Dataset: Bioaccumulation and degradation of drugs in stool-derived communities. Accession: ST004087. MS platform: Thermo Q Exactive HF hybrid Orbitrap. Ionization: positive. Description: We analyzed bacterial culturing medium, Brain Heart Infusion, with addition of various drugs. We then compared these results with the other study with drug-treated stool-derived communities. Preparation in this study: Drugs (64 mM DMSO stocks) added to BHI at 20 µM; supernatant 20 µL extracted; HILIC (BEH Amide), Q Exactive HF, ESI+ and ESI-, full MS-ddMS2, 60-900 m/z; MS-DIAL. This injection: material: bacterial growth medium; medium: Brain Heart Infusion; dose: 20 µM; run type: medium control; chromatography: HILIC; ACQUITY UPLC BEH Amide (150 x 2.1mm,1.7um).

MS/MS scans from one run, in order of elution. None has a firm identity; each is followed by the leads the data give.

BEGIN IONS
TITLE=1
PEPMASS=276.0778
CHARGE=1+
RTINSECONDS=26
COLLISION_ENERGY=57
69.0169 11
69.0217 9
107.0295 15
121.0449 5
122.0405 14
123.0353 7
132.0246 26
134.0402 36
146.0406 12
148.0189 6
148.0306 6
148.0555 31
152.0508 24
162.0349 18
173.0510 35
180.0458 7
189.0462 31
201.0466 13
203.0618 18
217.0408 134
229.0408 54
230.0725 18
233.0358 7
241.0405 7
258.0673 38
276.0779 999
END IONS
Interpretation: Likely CN1Cc2c(C(=O)O)ncn2-c2ccc(F)cc2C1=O (C13H10FN3O3, [M+H]+).
Chance of each structure for C13H10FN3O3 [M+H]+: CN1Cc2c(C(=O)O)ncn2-c2ccc(F)cc2C1=O, p=0.80; other, p=0.20
Peaks: 107.0295: C7H4F+ (loss of C6H7N3O3); 122.0405: C7H5FN+ (loss of C6H6N2O3); 123.0353: C6H4FN2+ (loss of C7H7NO3); 134.0402: C8H5FN+ (loss of C5H6N2O3); 146.0406: C9H5FN+ (loss of C4H6N2O3); 148.0306: C7H3FN3+ (loss of C6H8O3); 148.0555: C9H7FN+ (loss of C4H4N2O3); 173.0510: C10H6FN2+ (loss of C3H5NO3); 201.0466: C11H6FN2O+ (loss of C2H5NO2); 203.0618: C11H8FN2O+ (loss of C2H3NO2); 217.0408: C11H6FN2O2+ (loss of C2H5NO); 229.0408: C12H6FN2O2+ (loss of CH5NO); 230.0725: C12H9FN3O+ (loss of CH2O2); 233.0358: C11H6FN2O3+ (loss of C2H5N); 241.0405: C13H6FN2O2+ (loss of H2O + NH3); 258.0673: C13H9FN3O2+ (loss of H2O); 276.0779: precursor

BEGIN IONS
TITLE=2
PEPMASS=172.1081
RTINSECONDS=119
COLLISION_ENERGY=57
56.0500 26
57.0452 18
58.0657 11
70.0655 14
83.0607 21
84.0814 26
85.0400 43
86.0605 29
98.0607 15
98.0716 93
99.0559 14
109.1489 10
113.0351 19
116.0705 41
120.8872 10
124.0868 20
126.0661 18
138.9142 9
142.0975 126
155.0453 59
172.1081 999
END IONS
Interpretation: Tentative composition C7H14N3O2+.
Peaks: 56.0500: C3H6N+ (loss of C4H8N2O2); 57.0452: C2H5N2+ (loss of C5H9NO2); 58.0657: C3H8N+ (loss of C4H6N2O2); 70.0655: C4H8N+ (loss of C3H6N2O2); 83.0607: C4H7N2+ (loss of C3H7NO2); 84.0814: C5H10N+ (loss of C2H4N2O2); 85.0400: C3H5N2O+ (loss of C4H9NO); 86.0605: C4H8NO+ (loss of C3H6N2O); 98.0607: C5H8NO+ (loss of C2H6N2O); 98.0716: C4H8N3+ (loss of C3H6O2); 99.0559: C4H7N2O+ (loss of C3H7NO); 113.0351: C4H5N2O2+ (loss of C3H9N); 116.0705: C5H10NO2+ (loss of C2H4N2); 124.0868: C6H10N3+ (loss of CH4O2); 126.0661: C5H8N3O+ (loss of C2H6O); 142.0975: C6H12N3O+ (loss of CH2O); 172.1081: precursor

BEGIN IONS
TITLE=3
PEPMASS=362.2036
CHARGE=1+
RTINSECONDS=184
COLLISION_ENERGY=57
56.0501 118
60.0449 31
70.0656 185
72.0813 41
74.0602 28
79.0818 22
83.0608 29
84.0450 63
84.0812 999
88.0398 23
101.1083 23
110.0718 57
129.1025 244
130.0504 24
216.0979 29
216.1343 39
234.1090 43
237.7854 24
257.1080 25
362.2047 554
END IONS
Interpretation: C14H28N5O6+; most likely C14H27N5O6 as [M+H]+. No structure assigned.
Chance of each structure for C14H27N5O6 [M+H]+: Gln-Lys-Ser, NCCCCC(NC(=O)C(N)CCC(N)=O)C(=O)NC(CO)C(=O)O, p=0.08; Lys-Ser-Gln, NCCCCC(N)C(=O)NC(CO)C(=O)NC(CCC(N)=O)C(=O)O, p=0.08; Lys-Gln-Ser, NCCCCC(N)C(=O)NC(CCC(N)=O)C(=O)NC(CO)C(=O)O, p=0.07; Ser-Lys-Gln, NCCCCC(NC(=O)C(N)CO)C(=O)NC(CCC(N)=O)C(=O)O, p=0.06; other, p=0.71
Peaks: 56.0501: C3H6N+; 70.0656: C4H8N+; 72.0813: C4H10N+; 84.0450: C4H6NO+; 84.0812: C5H10N+; 110.0718: C5H8N3+; 129.1025: C6H13N2O+; 234.1090: C8H16N3O5+ (loss of C6H12N2O); 362.2047: precursor
